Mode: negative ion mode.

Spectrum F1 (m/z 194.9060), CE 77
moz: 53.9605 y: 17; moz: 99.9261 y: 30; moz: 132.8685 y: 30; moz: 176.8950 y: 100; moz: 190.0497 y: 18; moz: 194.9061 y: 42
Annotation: Likely inorganic or metal-containing ion. A better scan would help confirm this. Retention time: 201 s.

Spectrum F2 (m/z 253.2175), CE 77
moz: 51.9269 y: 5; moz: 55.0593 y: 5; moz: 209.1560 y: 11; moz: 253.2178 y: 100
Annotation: Composition C16H29O2-; not identified further. A better scan would help confirm this. Retention time: 208 s.

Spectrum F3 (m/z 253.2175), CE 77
moz: 74.8956 y: 7; moz: 145.9554 y: 8; moz: 209.1539 y: 16 ion: C13H21O2- (loss of C3H8); moz: 253.2173 y: 100 ion: C16H29O2- (precursor)
Annotation: Composition C16H29O2-; not identified further. A better scan would help confirm this. Retention time: 201 s.

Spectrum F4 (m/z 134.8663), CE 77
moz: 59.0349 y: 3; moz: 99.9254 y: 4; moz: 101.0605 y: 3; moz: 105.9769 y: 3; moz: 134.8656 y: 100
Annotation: Likely inorganic or metal-containing ion. A better scan would help confirm this. The spectrum may be mixed. Retention time: 206 s.

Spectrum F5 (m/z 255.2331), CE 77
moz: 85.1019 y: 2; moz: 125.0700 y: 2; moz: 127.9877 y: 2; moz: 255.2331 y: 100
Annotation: Composition C16H31O2-; not identified further. A better scan would help confirm this. Retention time: 200 s.

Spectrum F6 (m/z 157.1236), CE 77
moz: 47.0246 y: 10; moz: 59.0140 y: 100 ion: C2H3O2- (loss of C7H14); moz: 157.1237 y: 35 ion: C9H17O2- (precursor)
Annotation: Ion C9H17O2-, likely [M-H]- of C9H18O2; structure open. A better scan would help confirm this. The spectrum may be mixed. Retention time: 199 s.
Chance of each structure for C9H18O2 [M-H]-: Heptyl acetate, CCCCCCCOC(C)=O (0.26) | other (0.74)

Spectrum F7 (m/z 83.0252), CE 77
moz: 41.0146 y: 59; moz: 48.9835 y: 9; moz: 65.0148 y: 13 ion: C3HN2- (loss of H2O); moz: 77.9666 y: 9; moz: 83.0253 y: 100 ion: C3H3N2O- (precursor)
Annotation: Ion formula probably C3H3N2O-. Retention time: 201 s.

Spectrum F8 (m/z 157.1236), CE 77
moz: 59.0140 y: 100 ion: C2H3O2- (loss of C7H14); moz: 95.0042 y: 19; moz: 112.9230 y: 18; moz: 157.1246 y: 47 ion: C9H17O2- (precursor)
Annotation: Ion formula probably C9H17O2-. The spectrum may be mixed. Retention time: 203 s.
Chance of each structure for C9H18O2 [M-H]-: Heptyl acetate, CCCCCCCOC(C)=O (0.25) | other (0.75)

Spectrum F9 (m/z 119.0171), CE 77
moz: 59.9674 y: 7; moz: 60.9754 y: 16 ion: CHOS- (loss of C3H6O); moz: 76.9702 y: 59 ion: CHO2S- (loss of C3H6); moz: 101.0069 y: 10 ion: C4H5OS- (loss of H2O); moz: 119.0173 y: 100 ion: C4H7O2S- (precursor)
Annotation: Ion formula probably C4H7O2S-. Class: Sulfonyls. Retention time: 202 s.

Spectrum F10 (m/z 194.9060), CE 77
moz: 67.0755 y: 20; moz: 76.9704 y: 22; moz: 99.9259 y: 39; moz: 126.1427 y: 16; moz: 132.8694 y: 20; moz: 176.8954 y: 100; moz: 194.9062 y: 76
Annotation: Likely inorganic or metal-containing ion. Retention time: 205 s.

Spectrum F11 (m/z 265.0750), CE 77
moz: 54.0457 y: 8; moz: 59.0140 y: 100 ion: C2H3O2-; moz: 96.9605 y: 23 ion: HO4S- (loss of C10H16O2)
Annotation: Ion formula probably C10H17O6S-. Retention time: 206 s.

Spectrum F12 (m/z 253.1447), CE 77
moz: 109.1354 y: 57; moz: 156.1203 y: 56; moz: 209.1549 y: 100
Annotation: Composition C14H21O4-; not identified further. A better scan would help confirm this. The spectrum may be mixed. Retention time: 198 s.

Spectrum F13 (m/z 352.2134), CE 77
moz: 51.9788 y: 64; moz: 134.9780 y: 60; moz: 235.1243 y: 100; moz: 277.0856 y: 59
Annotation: Ion formula probably C19H30NO5-. A better scan would help confirm this. Much of the strong signal is not assigned to this ion. Retention time: 207 s.

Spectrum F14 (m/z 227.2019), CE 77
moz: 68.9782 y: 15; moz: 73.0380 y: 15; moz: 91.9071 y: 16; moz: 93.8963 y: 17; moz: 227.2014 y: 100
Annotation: Composition C14H27O2-; not identified further. A better scan would help confirm this. Retention time: 198 s.

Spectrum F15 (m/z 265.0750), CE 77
moz: 52.9895 y: 10; moz: 59.0140 y: 100 ion: C2H3O2-; moz: 96.9606 y: 26 ion: HO4S- (loss of C10H16O2)
Annotation: Ion C10H17O6S-, likely [M-H]- of C10H18O6S; structure open. Retention time: 203 s.

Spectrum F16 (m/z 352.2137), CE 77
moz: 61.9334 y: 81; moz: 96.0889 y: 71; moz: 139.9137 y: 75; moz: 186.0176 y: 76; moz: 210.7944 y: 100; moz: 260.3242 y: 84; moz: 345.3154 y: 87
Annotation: Ion formula probably C19H30NO5-. A better scan would help confirm this. Much of the strong signal is not assigned to this ion. Retention time: 198 s.

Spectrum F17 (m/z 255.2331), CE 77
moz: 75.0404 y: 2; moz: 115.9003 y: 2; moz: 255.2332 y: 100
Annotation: Composition C16H31O2-; not identified further. A better scan would help confirm this. Retention time: 203 s.

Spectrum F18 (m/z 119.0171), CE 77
moz: 59.9674 y: 11; moz: 60.9753 y: 19 ion: CHOS- (loss of C3H6O); moz: 76.9701 y: 55 ion: CHO2S- (loss of C3H6); moz: 101.0062 y: 8 ion: C4H5OS- (loss of H2O); moz: 119.0171 y: 100 ion: C4H7O2S- (precursor)
Annotation: Ion formula probably C4H7O2S-. Class: Sulfonyls. Retention time: 206 s.

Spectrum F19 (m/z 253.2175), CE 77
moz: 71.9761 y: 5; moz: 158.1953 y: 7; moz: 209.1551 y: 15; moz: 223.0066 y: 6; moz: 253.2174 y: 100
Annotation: Ion C16H29O2-, likely [M-H]- of C16H30O2; structure open. Retention time: 204 s.

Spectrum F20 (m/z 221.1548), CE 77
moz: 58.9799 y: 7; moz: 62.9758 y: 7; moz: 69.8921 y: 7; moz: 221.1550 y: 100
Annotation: Composition C14H21O2-; not identified further. May be an in-source fragment. Retention time: 199 s.

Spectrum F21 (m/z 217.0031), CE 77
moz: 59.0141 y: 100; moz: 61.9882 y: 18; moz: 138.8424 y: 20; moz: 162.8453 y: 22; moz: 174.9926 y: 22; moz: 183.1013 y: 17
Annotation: Precursor loses C2H2O to 174.9926. Candidate ion formulas, none certain: C4H11O6P2- (46% of fragment height); C5H5N4O4S- (59% of fragment height). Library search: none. Retention time: 203 s.

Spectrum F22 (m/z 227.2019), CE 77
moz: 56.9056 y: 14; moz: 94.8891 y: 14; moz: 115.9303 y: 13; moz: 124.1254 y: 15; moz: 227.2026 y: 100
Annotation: Composition C14H27O2-; not identified further. A better scan would help confirm this. Retention time: 202 s.

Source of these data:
MS platform: Thermo Orbitrap Exploris 240
Run type: blank
Run details: material: Bacterial cells
Title: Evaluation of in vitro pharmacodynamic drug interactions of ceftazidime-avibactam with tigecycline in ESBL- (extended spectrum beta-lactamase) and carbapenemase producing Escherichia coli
